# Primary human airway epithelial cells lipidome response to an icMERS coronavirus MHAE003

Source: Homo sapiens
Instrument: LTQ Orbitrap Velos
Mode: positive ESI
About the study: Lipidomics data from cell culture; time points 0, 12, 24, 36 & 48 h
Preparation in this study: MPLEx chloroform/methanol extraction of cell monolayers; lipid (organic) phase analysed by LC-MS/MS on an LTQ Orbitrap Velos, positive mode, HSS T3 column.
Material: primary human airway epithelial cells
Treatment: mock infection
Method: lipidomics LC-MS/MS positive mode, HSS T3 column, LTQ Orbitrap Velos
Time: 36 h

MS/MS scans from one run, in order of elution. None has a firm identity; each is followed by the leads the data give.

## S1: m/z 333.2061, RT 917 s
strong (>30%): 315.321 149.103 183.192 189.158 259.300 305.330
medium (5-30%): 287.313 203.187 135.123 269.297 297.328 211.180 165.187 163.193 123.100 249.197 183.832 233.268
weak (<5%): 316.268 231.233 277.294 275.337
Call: Composition C20H29O4+; not identified further. This scan alone may not settle the call. Much of the strong signal is not assigned to this ion.

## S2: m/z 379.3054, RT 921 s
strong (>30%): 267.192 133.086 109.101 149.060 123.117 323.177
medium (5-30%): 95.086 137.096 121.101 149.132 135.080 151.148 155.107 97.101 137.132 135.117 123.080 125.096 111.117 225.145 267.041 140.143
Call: Low-mass fragments fit 123.117 C9H15+, 109.101 C8H13+, 95.086 C7H11+. Ranked ion formulas (unconfirmed): C21H39N4O2+, score 0.10. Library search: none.

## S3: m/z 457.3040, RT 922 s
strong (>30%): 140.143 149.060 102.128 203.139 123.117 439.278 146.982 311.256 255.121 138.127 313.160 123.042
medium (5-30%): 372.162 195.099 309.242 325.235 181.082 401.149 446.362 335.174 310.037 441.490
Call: Low-mass fragments fit 140.143 C9H18N+, 123.117 C9H15+, 102.128 C6H16N+. Formula: undetermined. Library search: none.

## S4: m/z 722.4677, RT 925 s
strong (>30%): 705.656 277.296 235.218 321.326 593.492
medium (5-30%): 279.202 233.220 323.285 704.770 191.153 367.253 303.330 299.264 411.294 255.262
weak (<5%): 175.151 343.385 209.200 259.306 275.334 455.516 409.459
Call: Composition C36H68NO13+; not identified further. This scan alone may not settle the call. Much of the strong signal is not assigned to this ion.

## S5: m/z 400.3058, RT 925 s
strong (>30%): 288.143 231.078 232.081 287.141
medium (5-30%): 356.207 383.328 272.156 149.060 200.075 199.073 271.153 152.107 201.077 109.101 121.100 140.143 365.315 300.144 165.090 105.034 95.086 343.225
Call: Best ion formula, uncertain: C22H42NO5+. This scan alone may not settle the call. Much of the strong signal is not assigned to this ion.

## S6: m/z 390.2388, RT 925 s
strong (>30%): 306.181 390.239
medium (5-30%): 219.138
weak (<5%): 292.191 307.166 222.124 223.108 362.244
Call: Fragment formulas: 306.181 C16H24N3O3+, 219.138 C14H19O2+. Ion C21H32N3O4+, likely [M+H]+ of C21H31N3O4; structure open. Confidence 0.76.

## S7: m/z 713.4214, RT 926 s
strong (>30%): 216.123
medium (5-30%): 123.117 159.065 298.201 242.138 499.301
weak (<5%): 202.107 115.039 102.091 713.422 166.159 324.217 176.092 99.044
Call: Peaks explained: 216.123 C10H18NO4+, 123.117 C9H15+. Best ion formula, uncertain: C36H61N2O12+. Confidence 0.67.

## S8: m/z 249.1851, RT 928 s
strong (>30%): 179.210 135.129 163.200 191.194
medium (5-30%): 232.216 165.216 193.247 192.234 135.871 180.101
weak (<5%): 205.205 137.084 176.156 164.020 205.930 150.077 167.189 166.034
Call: Composition C16H25O2+; not identified further. This scan alone may not settle the call. Much of the strong signal is not assigned to this ion.

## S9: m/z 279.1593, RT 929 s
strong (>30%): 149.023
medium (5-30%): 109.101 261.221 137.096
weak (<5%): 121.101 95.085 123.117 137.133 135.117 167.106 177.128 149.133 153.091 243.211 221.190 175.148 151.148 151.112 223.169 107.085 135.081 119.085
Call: Peaks explained: 149.023 C8H5O3+, 109.101 C8H13+. Ion C16H23O4+, likely [M+H]+ of C16H22O4; structure open. Confidence 1.00.
Chance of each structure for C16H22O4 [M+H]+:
  Diisobutyl phthalate, CC(C)COC(=O)c1ccccc1C(=O)OCC(C)C (17%)
  Dibutyl phthalate, CCCCOC(=O)c1ccccc1C(=O)OCCCC (13%)
  Octyl hydrogen phthalate, CCCCCCCCOC(=O)c1ccccc1C(=O)O (10%)
  MEHP, CCCCC(CC)COC(=O)c1ccccc1C(=O)O (9%)
  other (51%)

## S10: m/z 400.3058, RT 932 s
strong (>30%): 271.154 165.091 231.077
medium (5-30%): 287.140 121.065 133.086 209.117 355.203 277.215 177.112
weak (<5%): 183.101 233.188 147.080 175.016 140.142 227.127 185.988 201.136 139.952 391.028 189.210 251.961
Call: Main product ions: 271.154 C14H23O5+, 165.091 C10H13O2+. Likely Triton X-45(n=4), CC(C)(C)CC(C)(C)c1ccc(OCCOCCOCCOCCO)cc1 (C22H38O5, [M+NH4]+). Confidence 0.72.
Chance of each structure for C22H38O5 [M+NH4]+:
  Triton X-45(n=4), CC(C)(C)CC(C)(C)c1ccc(OCCOCCOCCOCCO)cc1 (72%)
  CCCCCC(C)(C)c1ccc(OCCOCCOCCOCCO)cc1 (4%)
  other (24%)

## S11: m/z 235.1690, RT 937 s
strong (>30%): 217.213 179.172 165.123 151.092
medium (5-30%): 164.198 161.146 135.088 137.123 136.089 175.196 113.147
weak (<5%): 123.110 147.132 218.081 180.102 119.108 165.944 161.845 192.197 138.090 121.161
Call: Best ion formula, uncertain: C15H23O2+. This scan alone may not settle the call. Much of the strong signal is not assigned to this ion.

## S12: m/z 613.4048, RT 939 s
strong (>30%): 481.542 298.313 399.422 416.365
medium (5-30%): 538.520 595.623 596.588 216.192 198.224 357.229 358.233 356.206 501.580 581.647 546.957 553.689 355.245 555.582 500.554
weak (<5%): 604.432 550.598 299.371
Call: Best ion formula, uncertain: C32H57N2O9+. This scan alone may not settle the call.

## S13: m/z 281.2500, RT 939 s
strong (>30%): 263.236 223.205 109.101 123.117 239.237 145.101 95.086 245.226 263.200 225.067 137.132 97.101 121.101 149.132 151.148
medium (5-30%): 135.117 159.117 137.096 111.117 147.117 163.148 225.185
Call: Formula: undetermined. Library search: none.

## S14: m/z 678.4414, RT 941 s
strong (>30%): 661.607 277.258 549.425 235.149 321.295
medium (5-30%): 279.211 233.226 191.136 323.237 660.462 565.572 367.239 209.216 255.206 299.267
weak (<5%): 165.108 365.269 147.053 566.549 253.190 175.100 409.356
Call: Composition C34H64NO12+; not identified further. This scan alone may not settle the call. Much of the strong signal is not assigned to this ion.

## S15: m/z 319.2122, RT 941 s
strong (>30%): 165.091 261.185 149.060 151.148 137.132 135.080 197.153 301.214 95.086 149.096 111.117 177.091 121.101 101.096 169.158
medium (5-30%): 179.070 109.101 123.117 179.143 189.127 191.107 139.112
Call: Low-mass fragments fit 151.148 C11H19+, 137.132 C10H17+, 95.086 C7H11+. Ranked ion formulas (unconfirmed): C17H27N4O2+, score 0.11. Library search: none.

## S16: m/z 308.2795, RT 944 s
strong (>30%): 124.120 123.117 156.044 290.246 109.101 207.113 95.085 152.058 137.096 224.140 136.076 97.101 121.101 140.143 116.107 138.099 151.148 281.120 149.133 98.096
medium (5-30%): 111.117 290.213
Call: Low-mass fragments fit 98.096 C6H12N+, 97.101 C7H13+. Formula: undetermined. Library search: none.

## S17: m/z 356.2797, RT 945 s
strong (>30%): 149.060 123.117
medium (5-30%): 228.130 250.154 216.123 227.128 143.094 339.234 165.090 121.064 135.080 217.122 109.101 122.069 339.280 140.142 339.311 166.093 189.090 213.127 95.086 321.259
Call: Best ion formula, uncertain: C20H38NO4+. This scan alone may not settle the call. Confidence 0.78.

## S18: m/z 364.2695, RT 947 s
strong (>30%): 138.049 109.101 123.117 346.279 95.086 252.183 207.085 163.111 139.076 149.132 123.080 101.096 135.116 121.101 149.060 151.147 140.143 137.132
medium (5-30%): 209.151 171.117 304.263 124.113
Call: Low-mass fragments fit 123.117 C9H15+, 109.101 C8H13+, 95.086 C7H11+. Formula: undetermined. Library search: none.

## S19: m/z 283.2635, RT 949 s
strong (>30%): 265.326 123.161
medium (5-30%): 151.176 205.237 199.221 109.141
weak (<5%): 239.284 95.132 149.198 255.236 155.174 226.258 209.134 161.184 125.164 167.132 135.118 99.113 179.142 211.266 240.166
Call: Best ion formula, uncertain: C18H35O2+. This scan alone may not settle the call. Much of the strong signal is not assigned to this ion.

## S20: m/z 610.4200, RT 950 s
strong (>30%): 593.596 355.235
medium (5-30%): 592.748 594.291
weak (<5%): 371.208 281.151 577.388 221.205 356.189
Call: Reads as siloxane background ion. This scan alone may not settle the call. Confidence 0.93.

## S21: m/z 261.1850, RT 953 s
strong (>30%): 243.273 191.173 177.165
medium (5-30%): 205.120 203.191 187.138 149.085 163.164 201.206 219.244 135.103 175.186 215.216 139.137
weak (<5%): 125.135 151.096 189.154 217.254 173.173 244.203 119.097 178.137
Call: Composition C17H25O2+; not identified further. This scan alone may not settle the call. Much of the strong signal is not assigned to this ion.

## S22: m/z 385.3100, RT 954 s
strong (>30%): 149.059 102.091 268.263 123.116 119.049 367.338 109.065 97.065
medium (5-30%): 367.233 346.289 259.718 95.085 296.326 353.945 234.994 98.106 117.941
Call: Low-mass fragments fit 123.116 C9H15+, 95.085 C7H11+. Formula: undetermined. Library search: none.
